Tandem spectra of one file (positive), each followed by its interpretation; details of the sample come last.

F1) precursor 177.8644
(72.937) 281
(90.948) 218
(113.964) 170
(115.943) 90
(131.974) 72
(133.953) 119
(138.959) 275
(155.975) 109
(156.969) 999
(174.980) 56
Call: Reads as inorganic or metal-containing ion. It comes off at 12.1 min.

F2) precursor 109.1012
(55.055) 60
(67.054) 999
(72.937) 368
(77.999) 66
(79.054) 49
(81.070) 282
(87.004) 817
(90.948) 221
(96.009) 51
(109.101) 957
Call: Ion formula C8H13+; adduct and structure open. This scan alone may not settle the call. It comes off at 2.6 min.

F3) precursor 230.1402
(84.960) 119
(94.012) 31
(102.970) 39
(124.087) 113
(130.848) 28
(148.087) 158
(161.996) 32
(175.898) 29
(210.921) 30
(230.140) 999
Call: Best ion formula, uncertain: C12H16N5+. This scan alone may not settle the call. It comes off at 6.2 min.

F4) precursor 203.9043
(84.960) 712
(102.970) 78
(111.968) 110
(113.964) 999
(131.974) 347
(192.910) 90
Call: Reads as inorganic or metal-containing ion. It comes off at 12.2 min.

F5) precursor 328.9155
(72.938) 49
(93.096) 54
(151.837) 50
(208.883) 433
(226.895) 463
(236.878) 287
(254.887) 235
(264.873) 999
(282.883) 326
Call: Reads as inorganic or metal-containing ion. It comes off at 12.0 min.

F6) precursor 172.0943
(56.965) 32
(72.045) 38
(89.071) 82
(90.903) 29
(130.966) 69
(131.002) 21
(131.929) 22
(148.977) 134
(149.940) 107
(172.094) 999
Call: Best ion formula, uncertain: C6H15NNaO3+. This ion alone may not settle the call. It comes off at 0.3 min.

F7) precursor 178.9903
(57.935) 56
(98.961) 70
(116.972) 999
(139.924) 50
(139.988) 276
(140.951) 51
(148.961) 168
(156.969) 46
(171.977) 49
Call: Reads as inorganic or metal-containing ion. It comes off at 8.1 min.

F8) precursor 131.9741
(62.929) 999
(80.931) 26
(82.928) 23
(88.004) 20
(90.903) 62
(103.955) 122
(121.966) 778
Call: Reads as inorganic or metal-containing ion. It comes off at 7.8 min.

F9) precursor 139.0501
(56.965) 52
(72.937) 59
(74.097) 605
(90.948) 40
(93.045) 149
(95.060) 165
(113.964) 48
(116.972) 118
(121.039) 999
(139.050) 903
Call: [M+H]+ of C6H6N2O2; best candidate, uncertain: Urocanic acid, O=C(O)C=Cc1cnc[nH]1. This scan alone may not settle the call. It comes off at 0.3 min.
Possible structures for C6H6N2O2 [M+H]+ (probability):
Urocanic acid, O=C(O)C=Cc1cnc[nH]1 (0.63)
not listed (0.37)
Annotated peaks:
93.045 = C5H5N2+
95.060 = C5H7N2+
121.039 = C6H5N2O+
139.050 = C6H7N2O2+ precursor

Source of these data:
MS platform: Q Exactive
Study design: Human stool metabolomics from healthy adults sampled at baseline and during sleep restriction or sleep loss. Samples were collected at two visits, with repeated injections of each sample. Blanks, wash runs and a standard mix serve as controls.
Run type: blank
Method: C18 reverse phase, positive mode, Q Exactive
Study: ONR Primary - Stool
